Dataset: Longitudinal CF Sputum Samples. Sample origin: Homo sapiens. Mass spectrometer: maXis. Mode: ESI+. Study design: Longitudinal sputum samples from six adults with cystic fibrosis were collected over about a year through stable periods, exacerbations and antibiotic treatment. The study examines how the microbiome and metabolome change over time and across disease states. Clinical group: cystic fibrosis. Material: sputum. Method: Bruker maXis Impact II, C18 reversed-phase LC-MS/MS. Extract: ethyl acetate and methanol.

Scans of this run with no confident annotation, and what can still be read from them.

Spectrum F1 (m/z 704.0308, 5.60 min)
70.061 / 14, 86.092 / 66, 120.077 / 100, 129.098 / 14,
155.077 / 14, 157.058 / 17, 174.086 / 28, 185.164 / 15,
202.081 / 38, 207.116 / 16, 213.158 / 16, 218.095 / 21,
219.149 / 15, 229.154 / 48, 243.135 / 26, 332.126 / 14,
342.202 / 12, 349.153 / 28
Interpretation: Fragments with one fitting formula: 174.086 C6H12N3O3+. No confident formula. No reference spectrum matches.

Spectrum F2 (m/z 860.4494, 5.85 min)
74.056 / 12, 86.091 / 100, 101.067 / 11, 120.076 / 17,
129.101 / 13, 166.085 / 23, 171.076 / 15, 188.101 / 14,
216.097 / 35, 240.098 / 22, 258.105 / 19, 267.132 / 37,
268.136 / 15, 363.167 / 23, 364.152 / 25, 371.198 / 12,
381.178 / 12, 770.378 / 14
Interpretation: Fragments with one fitting formula: 171.076 C7H11N2O3+. No confident formula. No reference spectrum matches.

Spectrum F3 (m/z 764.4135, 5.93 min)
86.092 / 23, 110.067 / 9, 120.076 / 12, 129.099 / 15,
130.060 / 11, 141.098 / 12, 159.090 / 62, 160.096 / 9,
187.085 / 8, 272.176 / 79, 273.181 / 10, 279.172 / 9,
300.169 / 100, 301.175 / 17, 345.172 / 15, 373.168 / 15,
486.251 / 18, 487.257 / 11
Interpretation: Best ion formula, uncertain: C43H54N7O6+. This spectrum alone may not be enough to confirm it.
Annotated peaks: 486.251 C33H32N3O+ | 373.168 C27H21N2+ | 300.169 C17H22N3O2+ | 272.176 C16H22N3O+ | 187.085 C11H11N2O+ | 130.060 C4H8N3O2+

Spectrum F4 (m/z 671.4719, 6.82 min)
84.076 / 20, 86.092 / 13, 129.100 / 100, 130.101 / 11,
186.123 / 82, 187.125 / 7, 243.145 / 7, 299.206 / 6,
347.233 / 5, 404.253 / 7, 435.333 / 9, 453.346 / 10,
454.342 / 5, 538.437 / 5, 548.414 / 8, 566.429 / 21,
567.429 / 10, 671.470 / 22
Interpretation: C33H63N6O8+; most likely C33H62N6O8 as [M+H]+. No structure assigned. Likely class: Polypeptides.
Annotated peaks: 671.470 C33H63N6O8+ (precursor) | 567.429 C27H59N4O8+ | 347.233 C20H31N2O3+ | 299.206 C14H27N4O3+ | 243.145 C10H19N4O3+ | 186.123 C8H16N3O2+

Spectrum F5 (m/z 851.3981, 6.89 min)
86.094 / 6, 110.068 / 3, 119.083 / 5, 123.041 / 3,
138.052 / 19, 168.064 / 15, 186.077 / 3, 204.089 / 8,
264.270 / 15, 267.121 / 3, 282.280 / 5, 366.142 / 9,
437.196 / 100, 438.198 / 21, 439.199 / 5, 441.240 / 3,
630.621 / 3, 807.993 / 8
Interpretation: Best ion formula, uncertain: C48H60NaO12+. A better scan would help confirm this.

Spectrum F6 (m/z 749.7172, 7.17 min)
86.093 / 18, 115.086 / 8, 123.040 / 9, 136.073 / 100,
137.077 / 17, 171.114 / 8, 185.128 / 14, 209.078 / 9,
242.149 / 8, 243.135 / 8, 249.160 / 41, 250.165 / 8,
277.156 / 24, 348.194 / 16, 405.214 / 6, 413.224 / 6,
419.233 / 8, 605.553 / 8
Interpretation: Fragments with one fitting formula: 115.086 C5H11N2O+. No confident formula. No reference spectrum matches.

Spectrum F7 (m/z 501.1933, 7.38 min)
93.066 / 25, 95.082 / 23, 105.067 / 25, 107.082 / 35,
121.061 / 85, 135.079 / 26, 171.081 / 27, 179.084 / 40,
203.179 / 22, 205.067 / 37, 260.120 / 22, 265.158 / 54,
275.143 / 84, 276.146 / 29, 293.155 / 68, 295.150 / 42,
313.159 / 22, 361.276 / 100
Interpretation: [M+H]+ of C25H31F3O5S, probably Fluticasone propionate, CCC(=O)OC1(C(=O)SCF)C(C)CC2C3CC(F)C4=CC(=O)C=CC4(C)C3(F)C(O)CC21C. Likely class: Steroids and steroid derivatives.
Chance of each structure for C25H31F3O5S [M+H]+: 0.83 Fluticasone propionate, CCC(=O)OC1(C(=O)SCF)C(C)CC2C3CC(F)C4=CC(=O)C=CC4(C)C3(F)C(O)CC21C | 0.04 CC1CC2C3CC(F)C4=CC(=O)C=CC4(C)C3(F)C(O)CC2(C)C1(CC(=O)CO)C(=O)SCF | 0.13 other
Annotated peaks: 203.179 C15H23+ | 179.084 C14H11+

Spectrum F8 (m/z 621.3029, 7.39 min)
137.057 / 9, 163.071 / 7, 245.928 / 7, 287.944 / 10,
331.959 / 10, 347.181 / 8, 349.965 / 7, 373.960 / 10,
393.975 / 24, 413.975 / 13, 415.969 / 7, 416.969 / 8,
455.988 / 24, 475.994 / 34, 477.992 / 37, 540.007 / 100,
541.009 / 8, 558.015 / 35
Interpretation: Best ion formula, uncertain: C29H50O12P+. A better scan would help confirm this. Some main peaks are unassigned, so the spectrum may be mixed.

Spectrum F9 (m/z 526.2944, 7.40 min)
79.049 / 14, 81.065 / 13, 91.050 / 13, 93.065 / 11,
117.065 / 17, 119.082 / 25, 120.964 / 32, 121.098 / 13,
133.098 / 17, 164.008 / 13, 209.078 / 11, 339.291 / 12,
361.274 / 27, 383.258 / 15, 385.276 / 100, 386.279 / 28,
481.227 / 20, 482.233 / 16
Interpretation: Composition C27H45NO7P+; not identified further.

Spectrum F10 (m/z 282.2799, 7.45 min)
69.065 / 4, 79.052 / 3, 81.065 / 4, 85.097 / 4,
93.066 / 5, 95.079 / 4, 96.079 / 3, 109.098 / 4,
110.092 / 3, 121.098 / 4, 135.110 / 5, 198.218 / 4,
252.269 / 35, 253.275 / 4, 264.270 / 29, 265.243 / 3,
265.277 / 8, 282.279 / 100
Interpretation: Best ion formula, uncertain: C18H36NO+. May be an in-source fragment.

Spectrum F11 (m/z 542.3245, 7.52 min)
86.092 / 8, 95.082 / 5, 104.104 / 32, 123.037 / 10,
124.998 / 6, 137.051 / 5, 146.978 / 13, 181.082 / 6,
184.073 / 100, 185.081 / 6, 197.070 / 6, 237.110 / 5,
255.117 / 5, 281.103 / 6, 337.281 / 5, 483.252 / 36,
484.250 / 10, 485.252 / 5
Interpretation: Best ion formula, uncertain: C26H50NNaO7P+.

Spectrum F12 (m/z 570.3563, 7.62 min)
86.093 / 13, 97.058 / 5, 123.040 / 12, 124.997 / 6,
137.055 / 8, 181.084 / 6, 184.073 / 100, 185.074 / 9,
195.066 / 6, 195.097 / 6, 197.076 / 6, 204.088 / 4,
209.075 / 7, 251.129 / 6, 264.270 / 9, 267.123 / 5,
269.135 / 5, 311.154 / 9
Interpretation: C30H53NO7P+; most likely C30H52NO7P as [M+H]+. No structure assigned. Likely class: Glycerophospholipids.
Annotated peaks: 184.073 C5H15NO4P+

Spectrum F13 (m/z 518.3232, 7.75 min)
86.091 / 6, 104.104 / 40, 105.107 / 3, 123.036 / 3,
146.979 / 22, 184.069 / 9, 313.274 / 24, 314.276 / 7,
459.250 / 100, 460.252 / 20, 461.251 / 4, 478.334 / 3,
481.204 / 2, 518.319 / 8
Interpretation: Composition C24H50NNaO7P+; not identified further.

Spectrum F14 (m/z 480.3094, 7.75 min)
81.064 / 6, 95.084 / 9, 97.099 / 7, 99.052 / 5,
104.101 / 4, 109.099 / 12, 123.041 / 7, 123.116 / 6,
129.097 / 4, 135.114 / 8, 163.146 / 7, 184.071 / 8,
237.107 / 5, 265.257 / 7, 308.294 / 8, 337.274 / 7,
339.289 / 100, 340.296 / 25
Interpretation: Composition C23H47NO7P+; not identified further. Likely class: Glycerophospholipids. A better scan would help confirm this.
Annotated peaks: 339.289 C21H39O3+ | 337.274 C21H37O3+ | 308.294 C20H38NO+ | 123.116 C9H15+ | 95.084 C7H11+

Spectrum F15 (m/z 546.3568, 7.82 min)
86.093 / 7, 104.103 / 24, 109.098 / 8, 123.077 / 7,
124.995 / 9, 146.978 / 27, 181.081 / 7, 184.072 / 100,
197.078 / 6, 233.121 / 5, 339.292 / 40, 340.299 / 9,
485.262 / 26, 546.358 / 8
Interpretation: Composition C28H53NO7P+; not identified further. A better scan would help confirm this.

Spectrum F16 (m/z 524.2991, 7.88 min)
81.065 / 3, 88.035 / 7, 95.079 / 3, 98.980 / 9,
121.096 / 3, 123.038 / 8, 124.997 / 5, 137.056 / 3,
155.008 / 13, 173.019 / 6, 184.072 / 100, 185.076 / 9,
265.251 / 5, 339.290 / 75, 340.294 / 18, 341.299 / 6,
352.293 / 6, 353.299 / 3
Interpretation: C24H47NO9P+; most likely C24H46NO9P as [M+H]+. No structure assigned. Likely class: Glycerophospholipids. A better scan would help confirm this.
Annotated peaks: 339.290 C21H39O3+ | 265.251 C18H33O+ | 184.072 C5H15NO4P+ | 173.019 C3H10O6P+

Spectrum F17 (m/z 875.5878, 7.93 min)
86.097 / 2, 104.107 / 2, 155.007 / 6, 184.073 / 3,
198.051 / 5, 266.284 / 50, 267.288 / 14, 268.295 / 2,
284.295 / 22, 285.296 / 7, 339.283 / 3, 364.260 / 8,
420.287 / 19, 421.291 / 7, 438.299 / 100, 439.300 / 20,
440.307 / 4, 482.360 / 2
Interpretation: Best ion formula, uncertain: C42H89N2O12P2+.
Annotated peaks: 438.299 C28H40NO3+ | 364.260 C18H39NO4P+ | 284.295 C18H38NO+ | 266.284 C18H36N+ | 198.051 C5H13NO5P+ | 155.007 C5H3N2O4+

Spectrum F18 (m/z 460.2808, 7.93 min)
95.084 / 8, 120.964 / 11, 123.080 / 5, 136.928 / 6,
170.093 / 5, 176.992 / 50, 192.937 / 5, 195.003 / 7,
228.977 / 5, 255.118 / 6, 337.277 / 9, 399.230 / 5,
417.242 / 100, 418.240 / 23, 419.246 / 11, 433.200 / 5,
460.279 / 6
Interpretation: Composition C21H44NNaO6P+; not identified further. This ion alone may not settle the call. Some main peaks are unassigned, so the spectrum may be mixed.

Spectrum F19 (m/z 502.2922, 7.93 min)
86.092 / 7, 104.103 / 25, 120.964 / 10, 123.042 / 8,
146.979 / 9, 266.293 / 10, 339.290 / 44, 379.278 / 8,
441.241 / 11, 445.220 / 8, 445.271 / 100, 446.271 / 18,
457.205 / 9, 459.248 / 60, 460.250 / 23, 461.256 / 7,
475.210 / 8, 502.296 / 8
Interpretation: C23H46NNaO7P+; most likely C23H46NO7P as [M+Na]+. No structure assigned. Likely class: Glycerophospholipids. A better scan would help confirm this.
Annotated peaks: 459.248 C21H41NaO7P+ (loss of C2H5N) | 445.271 C23H42O6P+ (loss of H4NNaO) | 339.290 C21H39O3+ | 123.042 C5H8NaO2+

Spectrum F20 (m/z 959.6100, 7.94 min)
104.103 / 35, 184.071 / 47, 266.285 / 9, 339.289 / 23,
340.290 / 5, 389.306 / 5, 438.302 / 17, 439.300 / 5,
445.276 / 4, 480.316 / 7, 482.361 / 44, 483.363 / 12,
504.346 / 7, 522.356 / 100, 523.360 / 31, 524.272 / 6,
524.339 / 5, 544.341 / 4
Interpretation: Best ion formula, uncertain: C46H93N2O14P2+. Some main peaks are unassigned, so the spectrum may be mixed.

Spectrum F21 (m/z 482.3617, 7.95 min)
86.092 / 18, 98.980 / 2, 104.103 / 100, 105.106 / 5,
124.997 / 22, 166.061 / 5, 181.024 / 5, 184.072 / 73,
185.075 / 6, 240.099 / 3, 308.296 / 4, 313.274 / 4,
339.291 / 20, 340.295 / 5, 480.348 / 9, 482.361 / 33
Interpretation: Composition C24H53NO6P+; not identified further. A better scan would help confirm this.

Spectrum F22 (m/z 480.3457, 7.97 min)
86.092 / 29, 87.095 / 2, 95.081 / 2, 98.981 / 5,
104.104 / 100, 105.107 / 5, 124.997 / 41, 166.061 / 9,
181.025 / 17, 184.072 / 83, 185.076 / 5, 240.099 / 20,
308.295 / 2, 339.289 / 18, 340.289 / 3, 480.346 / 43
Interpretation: Composition C24H51NO6P+; not identified further. A better scan would help confirm this.

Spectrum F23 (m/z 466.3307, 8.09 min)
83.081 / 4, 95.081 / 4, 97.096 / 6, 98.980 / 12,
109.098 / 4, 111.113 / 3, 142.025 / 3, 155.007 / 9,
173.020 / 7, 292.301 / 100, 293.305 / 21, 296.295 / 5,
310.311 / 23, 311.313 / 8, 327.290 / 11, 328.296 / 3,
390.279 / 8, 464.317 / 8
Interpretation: Composition C23H49NO6P+; not identified further. A better scan would help confirm this.

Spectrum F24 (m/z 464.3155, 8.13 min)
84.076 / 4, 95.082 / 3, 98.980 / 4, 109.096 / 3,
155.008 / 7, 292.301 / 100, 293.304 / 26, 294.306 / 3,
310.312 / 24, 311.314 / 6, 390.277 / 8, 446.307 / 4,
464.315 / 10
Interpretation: Composition C23H47NO6P+; not identified further. A better scan would help confirm this.

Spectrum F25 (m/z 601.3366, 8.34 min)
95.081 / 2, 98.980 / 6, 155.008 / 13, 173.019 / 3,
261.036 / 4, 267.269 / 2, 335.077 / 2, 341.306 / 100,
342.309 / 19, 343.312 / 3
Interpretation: Best ion formula, uncertain: C27H54O12P+. This ion alone may not settle the call.
